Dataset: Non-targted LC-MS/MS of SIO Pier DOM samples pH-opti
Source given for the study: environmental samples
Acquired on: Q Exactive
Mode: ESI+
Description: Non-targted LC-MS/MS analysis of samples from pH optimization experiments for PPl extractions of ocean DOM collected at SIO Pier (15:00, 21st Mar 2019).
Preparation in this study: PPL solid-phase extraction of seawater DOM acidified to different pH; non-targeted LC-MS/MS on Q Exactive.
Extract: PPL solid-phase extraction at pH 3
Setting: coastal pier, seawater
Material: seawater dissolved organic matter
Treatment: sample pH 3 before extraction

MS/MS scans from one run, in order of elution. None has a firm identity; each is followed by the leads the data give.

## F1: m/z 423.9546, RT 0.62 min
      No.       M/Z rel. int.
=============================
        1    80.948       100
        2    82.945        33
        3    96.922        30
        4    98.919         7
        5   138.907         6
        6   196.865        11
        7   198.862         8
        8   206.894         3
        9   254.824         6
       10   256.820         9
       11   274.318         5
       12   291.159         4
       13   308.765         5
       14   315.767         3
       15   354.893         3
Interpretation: Likely inorganic or metal-containing ion. Confidence 0.80.

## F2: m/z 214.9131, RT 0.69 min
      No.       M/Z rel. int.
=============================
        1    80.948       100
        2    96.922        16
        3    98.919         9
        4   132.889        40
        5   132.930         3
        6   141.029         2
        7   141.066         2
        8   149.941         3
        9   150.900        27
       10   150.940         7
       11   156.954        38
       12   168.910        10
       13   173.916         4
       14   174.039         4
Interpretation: Likely inorganic or metal-containing ion. Confidence 0.80.

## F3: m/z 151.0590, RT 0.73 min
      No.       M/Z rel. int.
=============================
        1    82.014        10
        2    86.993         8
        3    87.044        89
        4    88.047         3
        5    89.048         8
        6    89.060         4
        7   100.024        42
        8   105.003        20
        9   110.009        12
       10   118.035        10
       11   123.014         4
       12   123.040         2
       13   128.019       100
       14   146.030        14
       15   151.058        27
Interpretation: Losses from the precursor: CH2O2 + H2O to 87.044. By mass alone: 87.044 C4H7O2+.

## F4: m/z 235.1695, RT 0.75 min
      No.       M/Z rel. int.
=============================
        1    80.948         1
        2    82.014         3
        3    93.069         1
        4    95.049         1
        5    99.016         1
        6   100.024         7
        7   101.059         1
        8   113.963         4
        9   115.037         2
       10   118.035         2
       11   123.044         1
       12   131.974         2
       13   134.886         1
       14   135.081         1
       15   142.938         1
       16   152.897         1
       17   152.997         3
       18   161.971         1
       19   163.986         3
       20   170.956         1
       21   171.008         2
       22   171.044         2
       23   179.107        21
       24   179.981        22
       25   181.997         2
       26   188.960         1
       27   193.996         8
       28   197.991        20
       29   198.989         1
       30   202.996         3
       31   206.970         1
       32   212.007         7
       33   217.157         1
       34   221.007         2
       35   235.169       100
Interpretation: Tentative composition C15H23O2+. A better scan would help confirm this.

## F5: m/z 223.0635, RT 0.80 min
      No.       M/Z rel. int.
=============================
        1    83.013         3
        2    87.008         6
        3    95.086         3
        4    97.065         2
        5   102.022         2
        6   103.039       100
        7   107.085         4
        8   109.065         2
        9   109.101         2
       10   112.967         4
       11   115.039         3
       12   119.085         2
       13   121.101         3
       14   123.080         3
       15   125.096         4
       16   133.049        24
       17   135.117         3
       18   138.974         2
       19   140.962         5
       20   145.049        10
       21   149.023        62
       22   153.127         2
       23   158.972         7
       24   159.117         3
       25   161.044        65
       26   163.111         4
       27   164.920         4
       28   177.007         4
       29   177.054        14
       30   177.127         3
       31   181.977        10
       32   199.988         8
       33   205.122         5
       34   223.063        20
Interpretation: By mass alone: 161.044 C6H9O5+, 145.049 C6H9O4+, 133.049 C5H9O4+, 103.039 C4H7O3+, 87.008 C3H3O3+.

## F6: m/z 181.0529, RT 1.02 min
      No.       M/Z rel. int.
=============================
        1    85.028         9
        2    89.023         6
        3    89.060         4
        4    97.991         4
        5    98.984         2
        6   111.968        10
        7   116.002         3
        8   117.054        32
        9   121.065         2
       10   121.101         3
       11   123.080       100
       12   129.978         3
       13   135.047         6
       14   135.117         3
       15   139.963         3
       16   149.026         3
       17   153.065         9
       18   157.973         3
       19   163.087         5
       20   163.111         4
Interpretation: Ion formula C6H13O4S+; adduct and structure open. A better scan would help confirm this. Much of the strong signal is not assigned to this ion.

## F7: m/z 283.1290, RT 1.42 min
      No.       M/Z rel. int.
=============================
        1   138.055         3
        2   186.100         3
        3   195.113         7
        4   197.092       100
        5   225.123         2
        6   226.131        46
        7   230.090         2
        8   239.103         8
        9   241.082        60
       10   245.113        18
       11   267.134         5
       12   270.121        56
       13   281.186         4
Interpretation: Likely formula C13H18N2O5 ([M+H]+, ion C13H19N2O5+). Confidence 0.83.
Peaks:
195.113 C10H15N2O2+ (C3H4O3 lost)
197.092 C9H13N2O3+ (C4H6O2 lost)
226.131 C11H18N2O3+•
239.103 C11H15N2O4+ (C2H4O lost)
241.082 C10H13N2O5+ (C3H6 lost)
245.113 C10H17N2O5+ (C3H2 lost)
270.121 C12H18N2O5+•

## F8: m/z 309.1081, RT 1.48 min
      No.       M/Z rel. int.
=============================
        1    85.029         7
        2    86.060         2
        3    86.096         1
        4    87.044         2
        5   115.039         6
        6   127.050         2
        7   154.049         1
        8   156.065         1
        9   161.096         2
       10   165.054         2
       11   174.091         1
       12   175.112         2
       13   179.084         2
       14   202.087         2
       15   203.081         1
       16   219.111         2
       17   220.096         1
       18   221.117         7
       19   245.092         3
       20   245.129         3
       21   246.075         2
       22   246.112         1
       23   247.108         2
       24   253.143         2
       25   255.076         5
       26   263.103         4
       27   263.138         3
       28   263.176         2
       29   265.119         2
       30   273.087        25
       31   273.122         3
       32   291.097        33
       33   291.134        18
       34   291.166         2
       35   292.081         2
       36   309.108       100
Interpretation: Likely formula C14H16N2O6 ([M+H]+, ion C14H17N2O6+). A better scan would help confirm this. Confidence 0.79.
Peaks:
85.029 C4H5O2+
86.060 C4H8NO+
86.096 C5H12N+
87.044 C4H7O2+
115.039 C5H7O3+ (C9H10N2O3 lost)
127.050 C5H7N2O2+ (C9H10O4 lost)
156.065 C7H10NO3+ (C7H7NO3 lost)
161.096 C11H13O+ (C3H4N2O5 lost)
165.054 C9H9O3+ (C5H8N2O3 lost)
174.091 C11H12NO+ (C3H5NO5 lost)
175.112 C12H15O+ (C2H2N2O5 lost)
202.087 C12H12NO2+ (C2H5NO4 lost)
203.081 C11H11N2O2+ (C3H6O4 lost)
220.096 C12H14NO3+ (C2H3NO3 lost)
221.117 C13H17O3+ (CN2O3 lost)
245.092 C13H13N2O3+ (CH2O2 + H2O lost)
246.075 C13H12NO4+ (CH5NO2 lost)
247.108 C13H15N2O3+ (CH2O3 lost)
255.076 C14H11N2O3+ (3 H2O lost)
263.103 C13H15N2O4+ (CH2O2 lost)
273.087 C14H13N2O4+ (2 H2O lost)
291.097 C14H15N2O5+ (H2O lost)
292.081 C14H14NO6+ (NH3 lost)
309.108 C14H17N2O6+ precursor

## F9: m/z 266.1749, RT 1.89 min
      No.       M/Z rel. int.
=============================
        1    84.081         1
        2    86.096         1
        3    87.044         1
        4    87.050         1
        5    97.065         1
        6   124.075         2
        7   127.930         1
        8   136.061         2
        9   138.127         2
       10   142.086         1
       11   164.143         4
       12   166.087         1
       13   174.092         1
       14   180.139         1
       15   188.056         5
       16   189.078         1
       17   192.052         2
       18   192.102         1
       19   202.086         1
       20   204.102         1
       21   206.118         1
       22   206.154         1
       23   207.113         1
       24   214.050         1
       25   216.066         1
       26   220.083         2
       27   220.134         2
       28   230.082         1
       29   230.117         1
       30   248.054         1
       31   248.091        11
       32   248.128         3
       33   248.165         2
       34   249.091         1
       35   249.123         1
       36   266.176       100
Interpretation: Tentative composition C15H24NO3+. This spectrum alone may not be enough to confirm it.

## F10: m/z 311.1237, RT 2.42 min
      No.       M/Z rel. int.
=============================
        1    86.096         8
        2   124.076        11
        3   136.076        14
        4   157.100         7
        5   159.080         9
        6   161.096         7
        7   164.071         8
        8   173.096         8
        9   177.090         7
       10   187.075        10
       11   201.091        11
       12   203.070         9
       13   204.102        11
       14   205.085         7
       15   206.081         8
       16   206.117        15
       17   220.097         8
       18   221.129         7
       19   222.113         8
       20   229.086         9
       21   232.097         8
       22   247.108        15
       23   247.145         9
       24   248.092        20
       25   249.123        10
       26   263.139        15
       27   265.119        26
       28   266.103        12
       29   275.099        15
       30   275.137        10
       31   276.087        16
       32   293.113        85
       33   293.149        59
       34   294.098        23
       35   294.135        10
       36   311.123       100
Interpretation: Likely formula C14H18N2O6 ([M+H]+, ion C14H19N2O6+). Confidence 0.82.
Peaks:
86.096 C5H12N+
124.076 C7H10NO+ (C7H9NO5 lost)
136.076 C8H10NO+ (C6H9NO5 lost)
157.100 C12H13+ (C2H6N2O6 lost)
159.080 C11H11O+ (C3H8N2O5 lost)
161.096 C11H13O+ (C3H6N2O5 lost)
164.071 C9H10NO2+ (C5H9NO4 lost)
173.096 C12H13O+ (C2H6N2O5 lost)
177.090 C11H13O2+ (C3H6N2O4 lost)
187.075 C12H11O2+ (C2H8N2O4 lost)
201.091 C13H13O2+ (CH6N2O4 lost)
203.070 C12H11O3+ (C2H8N2O3 lost)
204.102 C12H14NO2+ (C2H5NO4 lost)
205.085 C12H13O3+ (C2H6N2O3 lost)
206.081 C11H12NO3+ (C3H7NO3 lost)
206.117 C12H16NO2+ (C2H3NO4 lost)
220.097 C12H14NO3+ (C2H5NO3 lost)
222.113 C12H16NO3+ (C2H3NO3 lost)
232.097 C13H14NO3+ (CH5NO3 lost)
247.108 C13H15N2O3+ (CH2O2 + H2O lost)
248.092 C13H14NO4+ (CH5NO2 lost)
249.123 C13H17N2O3+ (CH2O3 lost)
265.119 C13H17N2O4+ (CH2O2 lost)
266.103 C13H16NO5+ (CH3NO lost)
276.087 C14H14NO5+ (H2O + NH3 lost)
293.113 C14H17N2O5+ (H2O lost)
294.098 C14H16NO6+ (NH3 lost)
311.123 C14H19N2O6+ precursor

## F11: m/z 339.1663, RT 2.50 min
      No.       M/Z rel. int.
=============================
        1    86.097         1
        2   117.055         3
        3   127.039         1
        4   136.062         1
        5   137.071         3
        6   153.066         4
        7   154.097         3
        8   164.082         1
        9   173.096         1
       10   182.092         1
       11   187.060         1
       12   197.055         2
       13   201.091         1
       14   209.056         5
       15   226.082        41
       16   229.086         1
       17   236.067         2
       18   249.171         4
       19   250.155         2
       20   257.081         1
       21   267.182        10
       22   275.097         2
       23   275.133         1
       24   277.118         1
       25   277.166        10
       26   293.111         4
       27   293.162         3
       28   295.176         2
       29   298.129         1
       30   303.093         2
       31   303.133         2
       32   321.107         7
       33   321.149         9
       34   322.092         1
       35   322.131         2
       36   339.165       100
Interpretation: Tentative composition C15H23N4O5+. Confidence 0.81.
Peaks:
117.055 C5H9O3+
137.071 C7H9N2O+
153.066 C7H9N2O2+ (C8H14N2O3 lost)
154.097 C7H12N3O+ (C8H11NO4 lost)
197.055 C8H9N2O4+ (C7H14N2O lost)
209.056 C9H9N2O4+ (C6H14N2O lost)
226.082 C9H12N3O4+ (C6H11NO lost)
236.067 C10H10N3O4+ (C5H13NO lost)
249.171 C13H21N4O+ (C2H2O4 lost)
250.155 C13H20N3O2+ (C2H3NO3 lost)
267.182 C13H23N4O2+ (C2O3 lost)
277.166 C14H21N4O2+ (CH2O3 lost)
295.176 C14H23N4O3+ (CO2 lost)
339.165 C15H23N4O5+ precursor

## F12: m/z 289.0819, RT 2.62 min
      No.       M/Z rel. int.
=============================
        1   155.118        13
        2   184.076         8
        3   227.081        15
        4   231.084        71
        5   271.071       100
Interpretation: Losses from the precursor: H2O to 271.071.

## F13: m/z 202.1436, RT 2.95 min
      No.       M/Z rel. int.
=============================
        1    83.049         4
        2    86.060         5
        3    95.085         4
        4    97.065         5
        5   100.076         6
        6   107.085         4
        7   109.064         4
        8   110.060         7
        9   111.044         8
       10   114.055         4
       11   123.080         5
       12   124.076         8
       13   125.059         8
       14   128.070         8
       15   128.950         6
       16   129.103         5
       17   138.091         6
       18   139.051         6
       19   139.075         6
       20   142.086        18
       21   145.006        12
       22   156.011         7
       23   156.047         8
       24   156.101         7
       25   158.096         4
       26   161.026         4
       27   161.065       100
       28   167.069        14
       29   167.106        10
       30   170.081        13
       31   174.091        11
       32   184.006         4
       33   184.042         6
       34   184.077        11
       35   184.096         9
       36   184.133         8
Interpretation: Likely formula C10H16O3 ([M+NH4]+, ion C10H20NO3+).

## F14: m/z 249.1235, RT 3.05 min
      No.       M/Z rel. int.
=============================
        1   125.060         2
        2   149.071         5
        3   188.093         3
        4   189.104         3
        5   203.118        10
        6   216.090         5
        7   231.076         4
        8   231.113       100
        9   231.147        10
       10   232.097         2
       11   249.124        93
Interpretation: Likely formula C13H16N2O3 ([M+H]+, ion C13H17N2O3+). Confidence 0.71.
Peaks:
149.071 C8H9N2O+ (C5H8O2 lost)
203.118 C12H15N2O+ (CH2O2 lost)
231.113 C13H15N2O2+ (H2O lost)
249.124 C13H17N2O3+ precursor
Chance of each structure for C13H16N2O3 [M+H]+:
CC1=C(N2CC2)C(=O)C(CCO)=C(N2CC2)C1=O 0.07
Cc1c(CO)c2c(n1C)C(=O)C=C(N(C)C)C2=O 0.07
not listed 0.86

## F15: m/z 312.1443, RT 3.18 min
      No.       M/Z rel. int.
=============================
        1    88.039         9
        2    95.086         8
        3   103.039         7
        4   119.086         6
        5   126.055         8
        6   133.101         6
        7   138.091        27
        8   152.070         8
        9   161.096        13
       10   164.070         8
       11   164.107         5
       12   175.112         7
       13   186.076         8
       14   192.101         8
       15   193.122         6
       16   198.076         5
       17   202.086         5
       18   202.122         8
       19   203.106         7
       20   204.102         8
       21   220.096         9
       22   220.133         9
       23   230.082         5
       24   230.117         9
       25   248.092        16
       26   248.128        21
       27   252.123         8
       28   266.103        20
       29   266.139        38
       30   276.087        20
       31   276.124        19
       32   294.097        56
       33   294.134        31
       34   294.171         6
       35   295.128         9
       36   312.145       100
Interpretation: Likely formula C15H21NO6 ([M+H]+, ion C15H22NO6+). Confidence 0.86.
Peaks:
88.039 C3H6NO2+
95.086 C7H11+
103.039 C4H7O3+
119.086 C9H11+ (C6H11NO6 lost)
126.055 C6H8NO2+ (C9H14O4 lost)
133.101 C10H13+ (C5H9NO6 lost)
138.091 C8H12NO+ (C7H10O5 lost)
152.070 C8H10NO2+ (C7H12O4 lost)
161.096 C11H13O+ (C4H9NO5 lost)
164.070 C9H10NO2+ (C6H12O4 lost)
164.107 C10H14NO+ (C5H8O5 lost)
175.112 C12H15O+ (C3H7NO5 lost)
186.076 C8H12NO4+ (C7H10O2 lost)
192.101 C11H14NO2+ (C4H8O4 lost)
193.122 C12H17O2+ (C3H5NO4 lost)
198.076 C9H12NO4+ (C6H10O2 lost)
202.086 C12H12NO2+ (C3H10O4 lost)
202.122 C13H16NO+ (C2H6O5 lost)
203.106 C13H15O2+ (C2H7NO4 lost)
204.102 C12H14NO2+ (C3H8O4 lost)
220.096 C12H14NO3+ (C3H8O3 lost)
220.133 C13H18NO2+ (C2H4O4 lost)
230.082 C13H12NO3+ (C2H10O3 lost)
230.117 C14H16NO2+ (CH6O4 lost)
248.092 C13H14NO4+ (C2H8O2 lost)
248.128 C14H18NO3+ (CH2O2 + H2O lost)
252.123 C13H18NO4+ (C2H4O2 lost)
266.139 C14H20NO4+ (CH2O2 lost)
312.145 C15H22NO6+ precursor
Chance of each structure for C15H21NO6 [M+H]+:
Domoic acid, CC(=CC=CC(C)C(=O)O)C1CNC(C(=O)O)C1CC(=O)O 0.41
not listed 0.59

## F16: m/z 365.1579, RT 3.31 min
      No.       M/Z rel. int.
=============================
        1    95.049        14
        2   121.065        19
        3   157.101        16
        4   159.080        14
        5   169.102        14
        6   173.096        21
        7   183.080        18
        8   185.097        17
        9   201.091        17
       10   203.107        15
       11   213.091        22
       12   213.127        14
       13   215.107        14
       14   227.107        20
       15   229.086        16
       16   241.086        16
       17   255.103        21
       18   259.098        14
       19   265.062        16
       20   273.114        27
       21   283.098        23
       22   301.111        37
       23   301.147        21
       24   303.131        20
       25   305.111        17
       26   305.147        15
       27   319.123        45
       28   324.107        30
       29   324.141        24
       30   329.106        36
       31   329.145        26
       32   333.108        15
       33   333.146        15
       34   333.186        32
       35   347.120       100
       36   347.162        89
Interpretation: By mass alone: 157.101 C12H13+, 121.065 C8H9O+, 95.049 C6H7O+.
